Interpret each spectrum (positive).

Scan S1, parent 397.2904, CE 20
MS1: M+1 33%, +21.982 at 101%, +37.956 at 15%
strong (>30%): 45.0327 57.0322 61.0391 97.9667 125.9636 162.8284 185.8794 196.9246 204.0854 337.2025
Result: Best ion formula, uncertain: C23H41O5+. This scan alone may not settle the call. Some main peaks are unassigned, so the spectrum may be mixed. Eluted at 21.2 min.

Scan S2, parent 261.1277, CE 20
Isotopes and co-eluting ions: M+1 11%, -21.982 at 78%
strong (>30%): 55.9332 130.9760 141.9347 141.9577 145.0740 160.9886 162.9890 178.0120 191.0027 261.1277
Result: Best ion formula, uncertain: C10H22NaO6+. Another ion of the same compound would help confirm this. Some main peaks are unassigned, so the spectrum may be mixed. Eluted at 21.2 min.

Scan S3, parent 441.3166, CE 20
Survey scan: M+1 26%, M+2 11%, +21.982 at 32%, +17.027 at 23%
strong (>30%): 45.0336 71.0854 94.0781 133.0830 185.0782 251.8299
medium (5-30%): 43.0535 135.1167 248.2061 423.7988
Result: Small ions: 71.0854 C5H11+, 45.0336 C2H5O+, 43.0535 C3H7+. Eluted at 21.2 min.

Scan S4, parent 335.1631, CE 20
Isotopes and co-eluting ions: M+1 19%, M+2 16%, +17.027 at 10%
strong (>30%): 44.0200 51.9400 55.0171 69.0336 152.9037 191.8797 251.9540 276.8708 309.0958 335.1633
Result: Small ions: 55.0171 C3H3O+. Eluted at 21.2 min.

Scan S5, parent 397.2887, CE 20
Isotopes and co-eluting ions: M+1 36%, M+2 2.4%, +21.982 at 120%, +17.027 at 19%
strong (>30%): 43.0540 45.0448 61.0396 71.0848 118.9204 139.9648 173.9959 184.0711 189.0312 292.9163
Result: Small ions: 71.0848 C5H11+, 43.0540 C3H7+. Eluted at 21.2 min.

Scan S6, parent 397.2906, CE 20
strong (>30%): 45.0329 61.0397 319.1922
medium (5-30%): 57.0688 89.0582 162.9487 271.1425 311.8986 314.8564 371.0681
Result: Best ion formula, uncertain: C23H41O5+. This scan alone may not settle the call. Some main peaks are unassigned, so the spectrum may be mixed. The spectrum may be mixed. Eluted at 21.2 min.

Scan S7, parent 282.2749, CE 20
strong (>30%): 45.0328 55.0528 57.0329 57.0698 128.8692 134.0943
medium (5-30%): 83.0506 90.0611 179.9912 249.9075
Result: Small ions: 57.0698 C4H9+, 57.0329 C3H5O+, 45.0328 C2H5O+. The spectrum may be mixed. Eluted at 21.2 min.

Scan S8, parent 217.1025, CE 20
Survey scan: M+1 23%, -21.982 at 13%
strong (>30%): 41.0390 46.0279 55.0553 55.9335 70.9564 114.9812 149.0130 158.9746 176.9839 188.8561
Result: Likely inorganic or metal-containing ion. This scan alone may not settle the call. Eluted at 21.2 min.

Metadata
Source: Homo sapiens
Acquired on: Bruker TIMS tof MS
Extract: FASP residue (concentrate)
Material: urine
Sample: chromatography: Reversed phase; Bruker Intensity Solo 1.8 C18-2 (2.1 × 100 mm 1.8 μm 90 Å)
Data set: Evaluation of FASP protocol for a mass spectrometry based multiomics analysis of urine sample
